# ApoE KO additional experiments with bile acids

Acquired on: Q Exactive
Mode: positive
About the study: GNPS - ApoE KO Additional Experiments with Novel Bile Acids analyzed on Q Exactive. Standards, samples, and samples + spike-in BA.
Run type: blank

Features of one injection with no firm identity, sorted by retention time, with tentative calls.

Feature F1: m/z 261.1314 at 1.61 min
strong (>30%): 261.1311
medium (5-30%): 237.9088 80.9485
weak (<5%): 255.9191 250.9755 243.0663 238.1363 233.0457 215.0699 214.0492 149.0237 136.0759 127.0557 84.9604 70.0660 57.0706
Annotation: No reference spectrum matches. Formula: undetermined. By mass alone: 136.0759 C8H10NO+, 57.0706 C4H9+. Often a marker: 136.0759 (tyrosine immonium); isomers are possible.

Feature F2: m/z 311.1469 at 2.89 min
strong (>30%): 311.1465 [C14H24NaO6+ precursor] 251.1254 [C12H20NaO4+] 237.1101 [C11H18NaO4+] 181.0839 [C8H14NaO3+] 123.0421 [C5H8NaO2+]
medium (5-30%): 223.0947 [C10H16NaO4+] 221.2526 221.1133 195.1004 [C9H16NaO3+] 165.0525 [C7H10NaO3+] 163.0729 [C8H12NaO2+] 137.0581 [C6H10NaO2+] 123.0807 [C8H11O+] 121.0629 [C6H10NaO+] 91.0549 [C7H7+] 82.9455 80.9485
Annotation: Ion formula probably C14H24NaO6+. The call may need more than this one scan.

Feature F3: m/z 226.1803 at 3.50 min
strong (>30%): 226.1804 [C13H24NO2+ precursor] 180.1749 [C12H22N+] 162.0076
medium (5-30%): 185.0236 181.1586 [C12H21O+] 173.1327 [C13H17+] 163.1482 [C12H19+] 143.9969 121.1015 [C9H13+] 107.0861 [C8H11+] 97.1017 [C7H13+] 95.0861 [C7H11+] 93.0705 [C7H9+] 84.9603 83.0862 [C6H11+] 81.0705 [C6H9+] 69.0707 [C5H9+] 55.0551 [C4H7+]
Annotation: Ion formula probably C13H24NO2+.

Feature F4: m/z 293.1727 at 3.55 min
strong (>30%): 293.1725 [C15H26NaO4+ precursor]
medium (5-30%): 275.1630 [C15H24NaO3+] 235.0943 [C11H16NaO4+] 231.1722 [C14H24NaO+] 205.1561 [C12H22NaO+] 123.0807 [C8H11O+] 101.0602 [C5H9O2+] 80.9486
weak (<5%): 247.1673 [C14H24NaO2+] 246.9259 235.1315 [C12H20NaO3+] 233.1150 [C12H18NaO3+] 163.0731 [C8H12NaO2+] 139.0389 [C7H7O3+] 123.0425 [C5H8NaO2+] 111.0056 [C3H4NaO3+] 90.9771 84.9606
Annotation: Ion formula probably C15H26NaO4+.

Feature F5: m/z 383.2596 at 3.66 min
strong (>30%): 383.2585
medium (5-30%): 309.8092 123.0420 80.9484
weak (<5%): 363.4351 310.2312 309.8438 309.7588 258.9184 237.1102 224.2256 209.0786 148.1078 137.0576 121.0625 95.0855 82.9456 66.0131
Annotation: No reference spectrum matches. Formula: undetermined. By mass alone: 148.1078 C5H14N3O2+, 95.0855 C7H11+.

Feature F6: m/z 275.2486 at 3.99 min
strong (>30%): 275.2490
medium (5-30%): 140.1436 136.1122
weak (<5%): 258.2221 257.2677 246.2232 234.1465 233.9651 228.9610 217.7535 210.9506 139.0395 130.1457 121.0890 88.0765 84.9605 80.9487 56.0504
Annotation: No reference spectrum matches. Ranked ion formulas (unconfirmed): C18H31N2+ (33% of fragment height). If right, neutral C18H30N2, [M+H]+. If C18H31N2+: fragments: 258.2221 C18H28N+, 246.2232 C17H28N+, 140.1436 C9H18N+, 136.1122 C9H14N+, 56.0504 C3H6N+. Precursor loses NH3 to 258.2221.

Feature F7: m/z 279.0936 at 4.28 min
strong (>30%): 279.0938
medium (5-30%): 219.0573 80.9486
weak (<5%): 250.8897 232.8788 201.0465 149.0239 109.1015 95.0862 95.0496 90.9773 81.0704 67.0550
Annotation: Ion formula C18H16OP+; adduct and structure open.

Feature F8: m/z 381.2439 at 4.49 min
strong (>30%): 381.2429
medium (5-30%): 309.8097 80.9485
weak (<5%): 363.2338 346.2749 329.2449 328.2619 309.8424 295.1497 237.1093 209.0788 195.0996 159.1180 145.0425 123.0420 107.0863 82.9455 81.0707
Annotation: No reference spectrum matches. Formula: undetermined. Precursor loses H2O to 363.2338. By mass alone: 107.0863 C8H11+, 81.0707 C6H9+.

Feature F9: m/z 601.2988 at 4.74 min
strong (>30%): 285.2428 [C17H33O3+] 207.0056 [C6H8O6P+] 109.0289 [C6H5O2+] 98.9847 [H4O4P+]
medium (5-30%): 317.0648 [C9H18O10P+] 281.0434 [C9H14O8P+] 243.0263 [C6H12O8P+] 183.0058 [C4H8O6P+] 173.0215 [C3H10O6P+] 171.0055 [C3H8O6P+] 155.0106 [C3H8O5P+] 127.0392 [C6H7O3+] 103.0396 [C4H7O3+] 85.1019 [C6H13+] 81.0342 [C5H5O+] 71.0863 [C5H11+] 57.0707 [C4H9+] 57.0343 [C3H5O+]
Annotation: A weak lead: PI 17:0, C26H49O13P, [M+H]+.

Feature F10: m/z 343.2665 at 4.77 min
strong (>30%): 325.2560 [C20H37OS+] 95.0165 [C2H7O2S+]
medium (5-30%): 343.2668 [C20H39O2S+ precursor] 123.1173 [C9H15+] 118.0322 113.0269 109.1016 [C8H13+] 97.1017 [C7H13+] 95.0861 [C7H11+] 83.0862 [C6H11+] 81.0706 [C6H9+] 77.0060 [C2H5OS+] 69.0707 [C5H9+] 67.0550 [C5H7+] 55.0551 [C4H7+]
weak (<5%): 307.2464 [C20H35S+] 287.2041 [C16H31O2S+] 80.9484
Annotation: C20H39O2S+; most likely C20H38O2S as [M+H]+. No structure assigned.
Ranked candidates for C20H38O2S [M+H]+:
CCCCCC=CCC=CCCCCCCCCS(=O)CCO (in silico) (18%)
none of these (82%)

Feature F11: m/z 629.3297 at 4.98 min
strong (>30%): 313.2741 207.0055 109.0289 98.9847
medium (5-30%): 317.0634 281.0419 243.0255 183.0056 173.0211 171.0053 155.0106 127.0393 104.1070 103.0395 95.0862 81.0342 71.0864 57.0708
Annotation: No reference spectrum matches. Ranked ion formulas (unconfirmed): C28H54O13P+ (83% of fragment height); C33H50NaO10+ (83% of fragment height). If right, neutral C28H53O13P, [M+H]+. If C28H54O13P+: assigned ions: 317.0634 C9H18O10P+, 313.2741 C19H37O3+, 281.0419 C9H14O8P+, 207.0055 C6H8O6P+, 183.0056 C4H8O6P+, 173.0211 C3H10O6P+, 171.0053 C3H8O6P+, 155.0106 C3H8O5P+, 127.0393 C6H7O3+, 109.0289 C6H5O2+, 103.0395 C4H7O3+, 98.9847 H4O4P+, 95.0862 C7H11+, 81.0342 C5H5O+, 71.0864 C5H11+, 57.0708 C4H9+.

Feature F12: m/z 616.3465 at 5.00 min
strong (>30%): 286.0689 [C8H17NO8P+]
medium (5-30%): 313.2743 [C19H37O3+] 268.0583 [C8H15NO7P+] 243.0269 [C6H12O8P+] 225.0163 [C6H10O7P+] 207.0056 [C6H8O6P+] 184.0373 [C4H11NO5P+] 171.0059 [C3H8O6P+] 142.0267 [C2H9NO4P+] 127.0394 [C6H7O3+] 109.0289 [C6H5O2+] 98.9848 [H4O4P+] 86.0607 [C4H8NO+] 62.0609 [C2H8NO+]
weak (<5%): 282.2795 [C18H36NO+] 250.0482 152.0709 [C8H10NO2+] 134.0605
Annotation: Ion formula probably C27H55NO12P+.

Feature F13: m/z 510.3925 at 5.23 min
strong (>30%): 104.1075 [C5H14NO+]
medium (5-30%): 510.3928 [C26H57NO6P+ precursor] 184.0736 [C5H15NO4P+] 125.0002 [C2H6O4P+] 86.0971 [C5H12N+]
weak (<5%): 313.2741 71.0863 60.0816 [C3H10N+] 57.0707
Annotation: C26H57NO6P+; most likely C26H56NO6P as [M+H]+. No structure assigned.

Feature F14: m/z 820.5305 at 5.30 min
strong (>30%): 560.5023 [C34H67NNaO3+] 348.2881 [C20H39NNaO2+] 283.0193 [C6H13NaO9P+]
medium (5-30%): 820.5234 [C40H80NNaO12P+ precursor] 538.5186 [C34H68NO3+] 265.0093 [C6H11NaO8P+] 203.0528 [C6H12NaO6+] 184.0739 120.9667
weak (<5%): 578.5119 [C34H69NNaO4+] 326.3072 [C20H40NO2+] 308.2950 266.2845 109.1017 95.0862 [C7H11+] 81.0707 [C6H9+] 67.0551 60.0452
Annotation: C40H80NNaO12P+; most likely C40H80NO12P as [M+Na]+. No structure assigned. Likely class: Sphingolipids.

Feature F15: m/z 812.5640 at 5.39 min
strong (>30%): 552.5356 [C35H70NO3+]
medium (5-30%): 534.5252 [C35H68NO2+] 326.3054 [C20H40NO2+] 308.2949 [C20H38NO+] 284.2945 [C18H38NO+] 266.2845 [C18H36N+] 184.0737 [C5H15NO4P+] 109.1017 [C8H13+] 95.0861 [C7H11+] 84.0451 [C4H6NO+] 83.0862 [C6H11+] 81.0706 [C6H9+] 69.0706 [C5H9+] 67.0550 [C5H7+] 60.0452 [C2H6NO+]
weak (<5%): 97.1017 [C7H13+] 57.0707 55.0551
Annotation: A weak lead: PI-Cer 35:0;O3, C41H82NO12P, [M+H]+.
